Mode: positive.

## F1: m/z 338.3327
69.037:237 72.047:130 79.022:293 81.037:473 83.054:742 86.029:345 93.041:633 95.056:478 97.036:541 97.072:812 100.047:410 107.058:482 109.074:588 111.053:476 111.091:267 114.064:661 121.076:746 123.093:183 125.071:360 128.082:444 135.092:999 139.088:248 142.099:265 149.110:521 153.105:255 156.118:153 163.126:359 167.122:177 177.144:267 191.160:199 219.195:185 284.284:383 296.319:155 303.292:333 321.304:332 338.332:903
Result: By mass alone: 135.092 C8H11N2+, 128.082 C5H10N3O+, 125.071 C6H9N2O+, 121.076 C7H9N2+. No confident formula. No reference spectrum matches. Eluted at 410 s.

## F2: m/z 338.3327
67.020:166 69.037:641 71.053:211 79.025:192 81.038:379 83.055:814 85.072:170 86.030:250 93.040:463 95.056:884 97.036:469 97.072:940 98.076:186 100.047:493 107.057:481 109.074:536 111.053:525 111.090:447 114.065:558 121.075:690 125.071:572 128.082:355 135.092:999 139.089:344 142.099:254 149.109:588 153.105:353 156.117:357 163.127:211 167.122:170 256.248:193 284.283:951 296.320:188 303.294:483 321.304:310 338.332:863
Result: Mass differences fit C2H2O to 296.320. By mass alone: 125.071 C6H9N2O+. No confident formula. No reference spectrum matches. Eluted at 412 s.

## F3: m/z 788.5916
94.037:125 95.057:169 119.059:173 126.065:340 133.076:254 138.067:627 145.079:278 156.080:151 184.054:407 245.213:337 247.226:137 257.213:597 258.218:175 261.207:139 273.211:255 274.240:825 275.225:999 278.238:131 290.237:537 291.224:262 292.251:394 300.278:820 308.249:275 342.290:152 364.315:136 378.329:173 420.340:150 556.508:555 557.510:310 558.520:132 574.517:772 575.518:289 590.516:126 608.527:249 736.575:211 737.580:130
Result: Mass differences fit C6H12O6 to 608.527. By mass alone: 133.076 C8H9N2+. No confident formula. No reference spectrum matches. Eluted at 408 s.

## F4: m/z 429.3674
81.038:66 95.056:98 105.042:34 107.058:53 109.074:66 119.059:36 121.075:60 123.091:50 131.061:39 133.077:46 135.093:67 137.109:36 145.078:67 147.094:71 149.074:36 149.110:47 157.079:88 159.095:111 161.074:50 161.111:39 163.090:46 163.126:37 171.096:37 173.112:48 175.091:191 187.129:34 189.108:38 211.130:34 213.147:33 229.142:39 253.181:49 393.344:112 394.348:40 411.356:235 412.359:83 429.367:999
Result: Mass differences fit H2O to 411.356. By mass alone: 131.061 C8H7N2+. No confident formula. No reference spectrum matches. Eluted at 417 s.

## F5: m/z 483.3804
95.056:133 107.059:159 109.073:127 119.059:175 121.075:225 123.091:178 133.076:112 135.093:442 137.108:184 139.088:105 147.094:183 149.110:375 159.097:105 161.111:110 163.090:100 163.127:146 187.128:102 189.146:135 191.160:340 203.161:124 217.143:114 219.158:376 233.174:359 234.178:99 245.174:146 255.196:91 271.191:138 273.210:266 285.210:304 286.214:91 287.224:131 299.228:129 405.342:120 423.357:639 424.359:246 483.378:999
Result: By mass alone: 133.076 C8H9N2+, 123.091 C7H11N2+. No confident formula. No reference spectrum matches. Eluted at 414 s.

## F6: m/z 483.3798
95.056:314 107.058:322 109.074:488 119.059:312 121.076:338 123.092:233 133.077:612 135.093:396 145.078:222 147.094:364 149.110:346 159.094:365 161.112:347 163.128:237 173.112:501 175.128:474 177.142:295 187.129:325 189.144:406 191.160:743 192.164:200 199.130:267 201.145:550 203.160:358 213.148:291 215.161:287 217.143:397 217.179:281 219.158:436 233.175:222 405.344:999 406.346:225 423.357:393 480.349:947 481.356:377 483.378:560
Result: Mass differences fit C2H4O2 to 423.357. By mass alone: 123.092 C7H11N2+, 121.076 C7H9N2+. No confident formula. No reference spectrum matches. Eluted at 409 s.

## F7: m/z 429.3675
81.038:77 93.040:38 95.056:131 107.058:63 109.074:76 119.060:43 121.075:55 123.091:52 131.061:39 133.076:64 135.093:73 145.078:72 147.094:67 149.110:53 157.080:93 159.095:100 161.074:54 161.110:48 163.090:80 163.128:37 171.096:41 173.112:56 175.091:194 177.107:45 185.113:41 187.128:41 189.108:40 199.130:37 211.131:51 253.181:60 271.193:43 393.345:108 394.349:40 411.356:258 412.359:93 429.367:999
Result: Mass differences fit H2O to 411.356, 2 H2O to 393.345. By mass alone: 133.076 C8H9N2+, 131.061 C8H7N2+. No confident formula. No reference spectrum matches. Eluted at 418 s.

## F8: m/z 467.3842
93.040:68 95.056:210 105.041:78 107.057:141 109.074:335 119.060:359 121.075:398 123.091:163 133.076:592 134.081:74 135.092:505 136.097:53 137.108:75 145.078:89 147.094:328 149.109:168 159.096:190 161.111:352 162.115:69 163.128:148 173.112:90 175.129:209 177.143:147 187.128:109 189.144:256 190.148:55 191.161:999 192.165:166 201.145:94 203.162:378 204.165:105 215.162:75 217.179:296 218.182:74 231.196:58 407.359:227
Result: By mass alone: 133.076 C8H9N2+, 123.091 C7H11N2+. No confident formula. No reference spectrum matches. Eluted at 422 s.

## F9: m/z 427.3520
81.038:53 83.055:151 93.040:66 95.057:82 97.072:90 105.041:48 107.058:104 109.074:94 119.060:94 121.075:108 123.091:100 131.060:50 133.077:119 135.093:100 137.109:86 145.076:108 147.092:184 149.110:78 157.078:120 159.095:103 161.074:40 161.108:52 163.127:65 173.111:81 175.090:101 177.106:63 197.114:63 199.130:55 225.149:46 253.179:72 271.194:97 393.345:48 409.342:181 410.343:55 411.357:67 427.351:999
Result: Mass differences fit H2O to 409.342. By mass alone: 145.076 C9H9N2+, 119.060 C7H7N2+. No confident formula. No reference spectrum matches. Eluted at 412 s.

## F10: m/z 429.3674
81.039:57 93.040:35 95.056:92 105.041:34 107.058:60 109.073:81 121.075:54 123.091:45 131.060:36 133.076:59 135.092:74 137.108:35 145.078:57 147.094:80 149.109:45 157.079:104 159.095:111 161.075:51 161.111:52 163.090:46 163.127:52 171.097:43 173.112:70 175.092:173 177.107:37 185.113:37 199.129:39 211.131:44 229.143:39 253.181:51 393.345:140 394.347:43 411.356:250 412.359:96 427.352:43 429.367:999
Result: Mass differences fit H2O to 411.356, 2 H2O to 393.345. By mass alone: 135.092 C8H11N2+, 133.076 C8H9N2+, 131.060 C8H7N2+. No confident formula. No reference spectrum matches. Eluted at 415 s.

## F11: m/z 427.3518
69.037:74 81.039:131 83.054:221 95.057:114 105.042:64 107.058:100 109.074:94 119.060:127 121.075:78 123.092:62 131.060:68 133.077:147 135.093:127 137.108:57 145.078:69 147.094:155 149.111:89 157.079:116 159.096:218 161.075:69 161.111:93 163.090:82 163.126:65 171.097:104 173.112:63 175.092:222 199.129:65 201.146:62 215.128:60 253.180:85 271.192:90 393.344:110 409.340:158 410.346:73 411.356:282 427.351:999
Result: Mass differences fit H2O to 409.340. By mass alone: 131.060 C8H7N2+, 123.092 C7H11N2+. No confident formula. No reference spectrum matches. Eluted at 414 s.

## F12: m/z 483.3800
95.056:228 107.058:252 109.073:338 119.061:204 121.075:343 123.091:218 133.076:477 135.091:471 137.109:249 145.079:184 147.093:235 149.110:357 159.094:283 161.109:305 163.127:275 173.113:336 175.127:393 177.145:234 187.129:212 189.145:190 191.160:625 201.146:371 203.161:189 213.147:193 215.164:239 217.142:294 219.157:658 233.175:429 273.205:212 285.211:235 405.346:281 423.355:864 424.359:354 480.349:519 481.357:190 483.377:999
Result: By mass alone: 135.091 C8H11N2+, 133.076 C8H9N2+. No confident formula. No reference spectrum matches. Eluted at 411 s.

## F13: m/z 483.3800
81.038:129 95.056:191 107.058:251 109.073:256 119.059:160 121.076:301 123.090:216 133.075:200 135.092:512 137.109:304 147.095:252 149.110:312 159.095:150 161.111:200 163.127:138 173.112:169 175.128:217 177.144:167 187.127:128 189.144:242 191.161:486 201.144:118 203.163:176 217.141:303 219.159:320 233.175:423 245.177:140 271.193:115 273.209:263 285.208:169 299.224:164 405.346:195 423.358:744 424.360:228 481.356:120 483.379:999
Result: Mass differences fit C2H4O2 to 423.358. By mass alone: 121.076 C7H9N2+. No confident formula. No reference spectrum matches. Eluted at 412 s.

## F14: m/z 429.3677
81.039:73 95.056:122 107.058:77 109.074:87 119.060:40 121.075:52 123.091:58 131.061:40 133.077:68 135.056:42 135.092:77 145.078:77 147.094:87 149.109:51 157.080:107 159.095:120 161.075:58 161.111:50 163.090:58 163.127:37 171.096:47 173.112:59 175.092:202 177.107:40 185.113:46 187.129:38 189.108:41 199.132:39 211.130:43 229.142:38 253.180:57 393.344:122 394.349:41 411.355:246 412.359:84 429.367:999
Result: Mass differences fit H2O to 411.355. By mass alone: 119.060 C7H7N2+. No confident formula. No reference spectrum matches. Eluted at 422 s.

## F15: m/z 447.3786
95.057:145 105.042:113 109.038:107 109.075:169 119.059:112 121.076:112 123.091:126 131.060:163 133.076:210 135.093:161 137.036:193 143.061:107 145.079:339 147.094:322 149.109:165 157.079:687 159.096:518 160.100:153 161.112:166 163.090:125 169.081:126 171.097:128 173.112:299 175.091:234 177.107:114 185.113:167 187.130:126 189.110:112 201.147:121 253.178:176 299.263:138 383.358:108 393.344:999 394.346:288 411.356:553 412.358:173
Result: Mass differences fit 2 H2O to 411.356. By mass alone: 133.076 C8H9N2+, 131.060 C8H7N2+, 121.076 C7H9N2+. No confident formula. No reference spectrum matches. Eluted at 421 s.

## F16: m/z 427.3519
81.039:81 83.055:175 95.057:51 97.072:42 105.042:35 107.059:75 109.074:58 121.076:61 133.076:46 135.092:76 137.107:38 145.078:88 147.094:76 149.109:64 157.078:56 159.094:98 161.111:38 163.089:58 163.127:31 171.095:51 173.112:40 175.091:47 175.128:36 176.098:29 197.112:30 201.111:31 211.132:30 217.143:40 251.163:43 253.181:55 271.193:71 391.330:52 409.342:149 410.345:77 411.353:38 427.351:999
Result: Mass differences fit 2 H2O to 391.330. By mass alone: 137.107 C8H13N2+, 135.092 C8H11N2+, 133.076 C8H9N2+, 121.076 C7H9N2+. No confident formula. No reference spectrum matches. Eluted at 411 s.

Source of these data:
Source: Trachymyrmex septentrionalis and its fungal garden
Mass spectrometer: impact HD
This injection: latitude and longitude as deposited: 39.75 N, 74.58 W; chamber: top; extract: dichloromethane:methanol 2:1; material: fungus garden
Project: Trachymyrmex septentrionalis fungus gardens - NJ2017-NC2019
